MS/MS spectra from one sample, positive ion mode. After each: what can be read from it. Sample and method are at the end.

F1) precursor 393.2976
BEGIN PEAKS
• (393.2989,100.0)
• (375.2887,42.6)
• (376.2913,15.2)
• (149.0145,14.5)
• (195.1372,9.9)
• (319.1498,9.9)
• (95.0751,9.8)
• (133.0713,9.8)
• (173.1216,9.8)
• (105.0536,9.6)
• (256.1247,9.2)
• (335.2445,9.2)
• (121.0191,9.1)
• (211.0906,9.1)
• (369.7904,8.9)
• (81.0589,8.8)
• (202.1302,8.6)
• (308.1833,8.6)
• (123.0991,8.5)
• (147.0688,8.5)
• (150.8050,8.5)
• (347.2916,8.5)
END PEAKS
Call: Neutral losses: H2O to 375.2887, CH2O2 to 347.2916. Retention 425 s.

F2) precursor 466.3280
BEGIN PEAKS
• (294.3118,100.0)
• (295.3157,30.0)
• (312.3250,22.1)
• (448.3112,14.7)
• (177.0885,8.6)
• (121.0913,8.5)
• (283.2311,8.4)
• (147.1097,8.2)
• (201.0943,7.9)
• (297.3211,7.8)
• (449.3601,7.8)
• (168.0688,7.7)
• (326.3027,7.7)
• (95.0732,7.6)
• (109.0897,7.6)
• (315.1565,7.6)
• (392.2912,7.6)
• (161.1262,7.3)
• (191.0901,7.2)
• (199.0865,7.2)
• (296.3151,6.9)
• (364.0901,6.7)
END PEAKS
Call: Ion formula C23H49NO6P+; adduct and structure open. Retention 426 s.

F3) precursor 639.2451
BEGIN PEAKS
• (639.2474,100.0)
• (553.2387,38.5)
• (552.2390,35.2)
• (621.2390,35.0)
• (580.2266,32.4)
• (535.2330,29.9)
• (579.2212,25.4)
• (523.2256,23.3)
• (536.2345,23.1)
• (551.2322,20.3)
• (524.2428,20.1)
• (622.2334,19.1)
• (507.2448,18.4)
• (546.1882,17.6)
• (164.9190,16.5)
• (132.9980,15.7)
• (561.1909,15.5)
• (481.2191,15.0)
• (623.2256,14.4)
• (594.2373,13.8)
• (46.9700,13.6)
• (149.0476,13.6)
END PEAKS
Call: Ion formula probably C35H35N4O8+. This spectrum alone may not be enough to confirm it. Retention 433 s.

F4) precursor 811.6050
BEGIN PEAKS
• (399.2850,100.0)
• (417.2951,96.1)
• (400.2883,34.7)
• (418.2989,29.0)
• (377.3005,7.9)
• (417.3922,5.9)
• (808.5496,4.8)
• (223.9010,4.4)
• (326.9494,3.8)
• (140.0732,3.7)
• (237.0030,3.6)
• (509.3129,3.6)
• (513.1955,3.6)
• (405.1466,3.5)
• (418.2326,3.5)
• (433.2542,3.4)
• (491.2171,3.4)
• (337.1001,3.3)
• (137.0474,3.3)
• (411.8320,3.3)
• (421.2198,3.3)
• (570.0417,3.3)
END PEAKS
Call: Ion formula C48H84NaO8+; adduct and structure open. Retention 453 s.

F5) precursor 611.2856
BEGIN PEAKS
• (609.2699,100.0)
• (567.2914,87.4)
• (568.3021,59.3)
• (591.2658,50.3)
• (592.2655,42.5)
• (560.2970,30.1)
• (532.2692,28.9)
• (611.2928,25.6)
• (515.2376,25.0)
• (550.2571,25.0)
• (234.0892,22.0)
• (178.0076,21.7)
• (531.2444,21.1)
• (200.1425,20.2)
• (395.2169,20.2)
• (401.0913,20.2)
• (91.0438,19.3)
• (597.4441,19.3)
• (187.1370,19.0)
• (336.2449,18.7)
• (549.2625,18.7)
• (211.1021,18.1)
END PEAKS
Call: Ion formula C35H39N4O6+; adduct and structure open. A better scan would help confirm this. Retention 481 s.

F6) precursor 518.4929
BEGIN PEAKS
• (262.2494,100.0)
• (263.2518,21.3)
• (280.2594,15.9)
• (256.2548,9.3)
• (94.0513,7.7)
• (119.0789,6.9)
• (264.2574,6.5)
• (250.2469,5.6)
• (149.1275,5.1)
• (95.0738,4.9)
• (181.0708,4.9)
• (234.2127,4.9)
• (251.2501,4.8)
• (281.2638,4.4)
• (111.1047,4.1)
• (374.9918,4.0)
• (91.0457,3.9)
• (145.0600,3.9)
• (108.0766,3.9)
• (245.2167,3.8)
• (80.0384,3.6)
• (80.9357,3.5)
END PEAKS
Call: Ion formula C34H64NO2+; adduct and structure open. Some main peaks are unassigned, so the spectrum may be mixed. Retention 634 s.

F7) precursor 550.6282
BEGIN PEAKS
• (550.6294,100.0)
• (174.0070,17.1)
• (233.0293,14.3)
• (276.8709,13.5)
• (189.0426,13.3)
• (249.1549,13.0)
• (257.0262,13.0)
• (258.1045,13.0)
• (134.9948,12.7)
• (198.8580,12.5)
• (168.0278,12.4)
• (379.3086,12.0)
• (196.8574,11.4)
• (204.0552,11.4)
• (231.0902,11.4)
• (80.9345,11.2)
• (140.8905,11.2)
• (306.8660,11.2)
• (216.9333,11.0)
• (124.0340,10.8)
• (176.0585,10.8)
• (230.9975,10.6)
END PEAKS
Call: Ion formula probably C38H80N+. Some main peaks are unassigned, so the spectrum may be mixed. Retention 747 s.

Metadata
Study organism: Porites
MS platform: maXis
Method: maXis QTOF
Data set: Coral Interface Metabolomics
